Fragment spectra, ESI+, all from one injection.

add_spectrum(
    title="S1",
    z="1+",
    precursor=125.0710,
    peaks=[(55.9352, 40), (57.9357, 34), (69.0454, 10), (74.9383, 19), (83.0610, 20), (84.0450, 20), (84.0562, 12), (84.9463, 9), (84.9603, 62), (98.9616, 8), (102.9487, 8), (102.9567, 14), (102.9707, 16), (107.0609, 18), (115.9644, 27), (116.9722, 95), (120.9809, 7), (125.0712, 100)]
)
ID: Best ion formula, uncertain: C6H9N2O+. Observed at 2.4 min.

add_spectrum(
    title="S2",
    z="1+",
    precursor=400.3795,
    peaks=[(57.0707, 8, "C4H9+"), (71.0862, 4, "C5H11+"), (81.0709, 3), (85.1020, 3), (95.0860, 4, "C7H11+"), (116.0714, 4), (122.1660, 3), (150.0498, 3), (276.0706, 4), (278.7425, 4), (282.2786, 4, "C18H36NO+ loss of C6H14O2"), (283.2637, 26, "C18H35O2+ loss of C6H15NO"), (296.2948, 24, "C19H38NO+ loss of C5H12O2"), (297.3001, 16), (311.2943, 100, "C20H39O2+ loss of C4H11NO"), (312.2976, 13), (365.7851, 3), (400.3819, 28, "precursor")]
)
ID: Best ion formula, uncertain: C24H50NO3+. Observed at 2.4 min.
Structure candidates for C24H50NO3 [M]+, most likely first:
  2-hydroxyethyl-dimethyl-(2-octadecanoyloxyethyl)azanium, CCCCCCCCCCCCCCCCCC(=O)OCC[N+](C)(C)CCO 0.26
  not listed 0.74

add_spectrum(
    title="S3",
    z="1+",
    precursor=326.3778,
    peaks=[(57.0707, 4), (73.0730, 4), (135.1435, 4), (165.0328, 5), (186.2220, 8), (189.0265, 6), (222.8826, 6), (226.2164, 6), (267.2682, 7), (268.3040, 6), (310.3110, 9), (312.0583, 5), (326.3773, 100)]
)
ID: Best ion formula, uncertain: C22H48N+. Observed at 2.4 min.

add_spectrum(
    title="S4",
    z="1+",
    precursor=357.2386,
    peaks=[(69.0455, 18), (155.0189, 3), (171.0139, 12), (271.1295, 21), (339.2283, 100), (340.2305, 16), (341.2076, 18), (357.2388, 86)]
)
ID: Losses from the precursor: H2O to 339.2283. Formula candidates: C18H33N2O5+ (60% of fragment height). Top candidate: [M+H]+ of C18H32N2O5. If C18H33N2O5+: peaks explained: 341.2076 C17H29N2O5+, 339.2283 C18H31N2O4+, 271.1295 C12H19N2O5+, 69.0455 C3H5N2+. Observed at 2.5 min.

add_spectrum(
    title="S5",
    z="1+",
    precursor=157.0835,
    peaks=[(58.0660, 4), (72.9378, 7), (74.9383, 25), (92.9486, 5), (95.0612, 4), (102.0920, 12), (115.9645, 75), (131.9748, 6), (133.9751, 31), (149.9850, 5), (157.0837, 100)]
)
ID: Unassigned. Observed at 2.5 min.

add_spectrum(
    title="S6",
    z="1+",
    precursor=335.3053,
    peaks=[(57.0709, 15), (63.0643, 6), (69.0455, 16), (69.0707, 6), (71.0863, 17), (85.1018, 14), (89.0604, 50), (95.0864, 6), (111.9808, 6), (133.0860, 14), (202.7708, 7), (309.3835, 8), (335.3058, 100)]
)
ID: Not annotated. Observed at 2.5 min.

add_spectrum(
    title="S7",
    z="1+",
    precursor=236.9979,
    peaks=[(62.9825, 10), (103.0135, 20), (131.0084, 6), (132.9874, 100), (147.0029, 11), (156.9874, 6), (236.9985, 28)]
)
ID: Formula candidates: C7H10O5PS+ (68% of fragment height). Observed at 2.6 min.

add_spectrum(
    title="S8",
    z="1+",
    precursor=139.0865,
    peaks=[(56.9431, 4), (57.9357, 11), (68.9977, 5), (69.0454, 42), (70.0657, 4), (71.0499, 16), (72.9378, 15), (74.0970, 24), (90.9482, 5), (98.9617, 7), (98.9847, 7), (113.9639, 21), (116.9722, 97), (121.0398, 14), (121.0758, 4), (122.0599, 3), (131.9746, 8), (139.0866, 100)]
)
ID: C7H11N2O+; most likely C7H10N2O as [M+H]+. No structure assigned. Observed at 2.6 min.

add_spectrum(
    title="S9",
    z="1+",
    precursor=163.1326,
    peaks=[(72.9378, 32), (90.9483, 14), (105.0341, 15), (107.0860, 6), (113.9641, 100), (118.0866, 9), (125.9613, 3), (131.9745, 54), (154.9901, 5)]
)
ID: Best ion formula, uncertain: C8H19O3+. The call may need more than this one scan. Some main peaks are unassigned, so the spectrum may be mixed. Observed at 2.6 min.

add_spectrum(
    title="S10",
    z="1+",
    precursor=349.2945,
    peaks=[(51.9812, 4), (57.0708, 31, "C4H9+"), (71.0863, 22, "C5H11+"), (85.1018, 19, "C6H13+"), (89.0603, 100), (97.1016, 7, "C7H13+"), (102.0004, 5), (109.1016, 5, "C8H13+"), (118.0526, 5), (133.0861, 29), (151.0974, 8, "C6H15O4+ loss of C13H26O"), (195.1226, 15, "C8H19O5+ loss of C11H22"), (304.3318, 6), (347.0246, 5)]
)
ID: [M+H]+ of C19H40O5; probably 2-[2-[2-(2-undecoxyethoxy)ethoxy]ethoxy]ethanol, CCCCCCCCCCCOCCOCCOCCOCCO or a near isomer. Likely class: Organooxygen compounds. Observed at 2.6 min.
Structure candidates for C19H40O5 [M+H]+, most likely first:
  2-[2-[2-(2-undecoxyethoxy)ethoxy]ethoxy]ethanol, CCCCCCCCCCCOCCOCCOCCOCCO 0.71
  not listed 0.29

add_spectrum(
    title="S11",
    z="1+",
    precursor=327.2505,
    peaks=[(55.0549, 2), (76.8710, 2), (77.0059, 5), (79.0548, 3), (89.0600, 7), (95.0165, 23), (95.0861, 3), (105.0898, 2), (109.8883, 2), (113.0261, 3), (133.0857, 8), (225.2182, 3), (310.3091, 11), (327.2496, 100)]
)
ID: Composition C17H36NaO4+; not identified further. This ion alone may not settle the call. Observed at 2.6 min.

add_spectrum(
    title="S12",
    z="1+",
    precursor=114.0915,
    peaks=[(66.8865, 1), (69.0343, 2, "C4H5O+ loss of C2H7N"), (71.9925, 1), (73.0474, 2), (86.0606, 11, "C4H8NO+ loss of C2H4"), (88.9274, 1), (91.0579, 10), (112.1112, 1), (114.0916, 100, "precursor")]
)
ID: [M+H]+ of C6H11NO, probably 1-Ethyl-2-pyrrolidinone, CCN1CCCC1=O. Observed at 3.7 min.
Structure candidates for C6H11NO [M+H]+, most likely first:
  1-Ethyl-2-pyrrolidinone, CCN1CCCC1=O 0.77
  not listed 0.23

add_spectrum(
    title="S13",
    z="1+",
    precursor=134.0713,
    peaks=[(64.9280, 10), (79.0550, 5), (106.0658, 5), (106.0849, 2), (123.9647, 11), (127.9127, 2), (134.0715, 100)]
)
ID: Composition C7H8N3+; not identified further. Observed at 4.0 min.

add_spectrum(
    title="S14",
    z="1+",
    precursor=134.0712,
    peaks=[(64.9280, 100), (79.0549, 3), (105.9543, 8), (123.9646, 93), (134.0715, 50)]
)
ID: Composition C7H8N3+; not identified further. Some main peaks are unassigned, so the spectrum may be mixed. Observed at 4.5 min.

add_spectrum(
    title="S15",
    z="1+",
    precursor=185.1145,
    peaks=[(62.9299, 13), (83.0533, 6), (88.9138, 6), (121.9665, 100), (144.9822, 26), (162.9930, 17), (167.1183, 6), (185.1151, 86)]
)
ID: Likely inorganic or metal-containing ion. Observed at 5.1 min.

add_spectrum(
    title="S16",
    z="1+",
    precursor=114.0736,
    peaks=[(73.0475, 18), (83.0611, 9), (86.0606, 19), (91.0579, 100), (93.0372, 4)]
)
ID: Not annotated. Observed at 5.4 min.

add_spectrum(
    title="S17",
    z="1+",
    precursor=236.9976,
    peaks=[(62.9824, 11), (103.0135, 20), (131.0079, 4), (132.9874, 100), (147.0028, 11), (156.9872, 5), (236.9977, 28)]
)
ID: Likely inorganic or metal-containing ion. Observed at 5.7 min.

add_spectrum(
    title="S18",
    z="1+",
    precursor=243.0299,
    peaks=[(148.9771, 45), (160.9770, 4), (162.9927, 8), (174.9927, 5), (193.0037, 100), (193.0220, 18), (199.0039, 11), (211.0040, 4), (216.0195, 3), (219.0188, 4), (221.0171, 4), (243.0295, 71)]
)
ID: Likely metal adduct ion. Observed at 5.8 min.

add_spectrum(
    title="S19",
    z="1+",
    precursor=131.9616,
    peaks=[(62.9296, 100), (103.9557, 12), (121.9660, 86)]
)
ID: Likely inorganic or metal-containing ion. Observed at 5.8 min.

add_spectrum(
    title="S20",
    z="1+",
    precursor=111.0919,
    peaks=[(69.0454, 27, "C3H5N2+ loss of C3H6"), (70.0658, 14, "C4H8N+ loss of C2H3N"), (83.0610, 1, "C4H7N2+ loss of C2H4"), (111.0920, 100, "precursor")]
)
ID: Best ion formula, uncertain: C6H11N2+. Observed at 5.9 min.

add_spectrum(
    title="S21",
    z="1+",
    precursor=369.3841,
    peaks=[(57.0707, 3), (86.0970, 3), (270.0602, 8), (311.0862, 8), (324.3260, 100, "C21H42NO+ loss of C2H7N"), (325.3286, 11), (369.3840, 59, "precursor")]
)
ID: [M+H]+ of C23H48N2O; probably Stearamidopropyl dimethylamine, CCCCCCCCCCCCCCCCCC(=O)NCCCN(C)C or a near isomer. Likely class: Fatty Acyls. Observed at 5.9 min.
Structure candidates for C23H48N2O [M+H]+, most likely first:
  Stearamidopropyl dimethylamine, CCCCCCCCCCCCCCCCCC(=O)NCCCN(C)C 0.77
  N-[3-(dimethylamino)propyl]-16-methylheptadecanamide, CC(C)CCCCCCCCCCCCCCC(=O)NCCCN(C)C 0.03
  not listed 0.20

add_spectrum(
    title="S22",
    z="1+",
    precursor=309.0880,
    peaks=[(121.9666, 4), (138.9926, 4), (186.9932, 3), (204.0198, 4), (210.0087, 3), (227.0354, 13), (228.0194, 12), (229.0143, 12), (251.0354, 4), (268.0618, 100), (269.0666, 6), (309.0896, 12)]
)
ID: Formula candidates: C12H18N2NaO4S+ (71% of fragment height). Observed at 5.9 min.

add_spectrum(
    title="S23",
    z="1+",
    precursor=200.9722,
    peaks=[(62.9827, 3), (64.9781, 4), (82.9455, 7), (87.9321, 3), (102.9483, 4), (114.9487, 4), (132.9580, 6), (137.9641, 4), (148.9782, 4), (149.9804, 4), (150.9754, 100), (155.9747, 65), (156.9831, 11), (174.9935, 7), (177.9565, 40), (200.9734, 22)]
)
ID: Likely inorganic or metal-containing ion. Observed at 5.9 min.

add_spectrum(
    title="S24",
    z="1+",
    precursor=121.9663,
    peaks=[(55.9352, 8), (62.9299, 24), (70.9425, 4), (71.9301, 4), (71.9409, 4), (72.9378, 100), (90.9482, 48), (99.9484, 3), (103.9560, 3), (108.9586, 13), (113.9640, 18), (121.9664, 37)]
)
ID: Likely inorganic or metal-containing ion. Observed at 6.0 min.

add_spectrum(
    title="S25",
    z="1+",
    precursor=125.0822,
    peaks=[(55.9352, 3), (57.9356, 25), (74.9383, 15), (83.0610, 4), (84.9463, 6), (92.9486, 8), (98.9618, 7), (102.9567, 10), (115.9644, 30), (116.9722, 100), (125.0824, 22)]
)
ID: Best ion formula, uncertain: C5H9N4+. Some main peaks are unassigned, so the spectrum may be mixed. Observed at 6.0 min.

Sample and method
Source given for the study: Rattus norvegicus
Acquired on: Q Exactive
Method: wash method
Study: ONR Primary - Stool and Plasma
Keywords: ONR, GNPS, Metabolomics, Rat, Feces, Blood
